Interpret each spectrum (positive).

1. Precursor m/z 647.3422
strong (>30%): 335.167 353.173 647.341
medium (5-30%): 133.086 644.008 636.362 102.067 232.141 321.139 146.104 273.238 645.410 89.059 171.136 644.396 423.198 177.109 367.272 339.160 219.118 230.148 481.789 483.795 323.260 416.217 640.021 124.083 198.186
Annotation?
Low-mass fragments fit 89.059 C4H9O2+. Possible markers: 89.059 (polyethylene glycol unit). Eluted at 313 s.

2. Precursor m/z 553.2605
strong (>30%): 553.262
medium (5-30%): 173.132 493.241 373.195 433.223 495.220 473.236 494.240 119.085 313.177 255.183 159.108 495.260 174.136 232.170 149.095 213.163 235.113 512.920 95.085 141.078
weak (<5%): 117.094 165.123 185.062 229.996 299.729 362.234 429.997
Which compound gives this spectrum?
The ion is C26H42NaO11+. A better scan would help confirm this. Eluted at 315 s.

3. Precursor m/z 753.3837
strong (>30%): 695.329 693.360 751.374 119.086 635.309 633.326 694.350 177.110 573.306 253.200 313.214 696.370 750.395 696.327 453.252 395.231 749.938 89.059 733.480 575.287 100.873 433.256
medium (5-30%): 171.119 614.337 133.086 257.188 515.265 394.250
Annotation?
Neutral losses: C2H4O2 to 693.360. Low-mass fragments fit 119.086 C9H11+, 89.059 C4H9O2+. Possible markers: 89.059 (polyethylene glycol unit). Eluted at 350 s.

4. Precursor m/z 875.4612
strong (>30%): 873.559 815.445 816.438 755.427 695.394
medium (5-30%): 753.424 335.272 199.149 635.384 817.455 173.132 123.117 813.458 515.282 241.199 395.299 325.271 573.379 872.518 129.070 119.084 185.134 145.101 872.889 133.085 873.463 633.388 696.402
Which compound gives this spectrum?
Ion formula probably C43H71O18+. A better scan would help confirm this. Eluted at 394 s.

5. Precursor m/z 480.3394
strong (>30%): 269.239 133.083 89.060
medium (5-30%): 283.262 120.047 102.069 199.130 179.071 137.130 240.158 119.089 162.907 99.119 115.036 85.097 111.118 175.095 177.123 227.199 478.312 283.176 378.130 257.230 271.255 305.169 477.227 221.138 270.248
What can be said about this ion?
Low-mass fragments fit 111.118 C8H15+, 89.060 C4H9O2+. Possible markers: 89.060 (polyethylene glycol unit). Eluted at 438 s.

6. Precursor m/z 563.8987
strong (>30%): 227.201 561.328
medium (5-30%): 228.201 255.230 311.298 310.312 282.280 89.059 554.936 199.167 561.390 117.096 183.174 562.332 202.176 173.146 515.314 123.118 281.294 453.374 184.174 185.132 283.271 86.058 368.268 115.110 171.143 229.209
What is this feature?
Low-mass fragments fit 89.059 C4H9O2+. Eluted at 518 s.

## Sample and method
Organism or sample type: Homo sapiens
Acquired on: maXis impact HD
Material: stool (fecal swab)
Method: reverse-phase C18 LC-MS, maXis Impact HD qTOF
Extract: 90% ethanol-water
Study: American Gut Phase 1 - Metabolomics
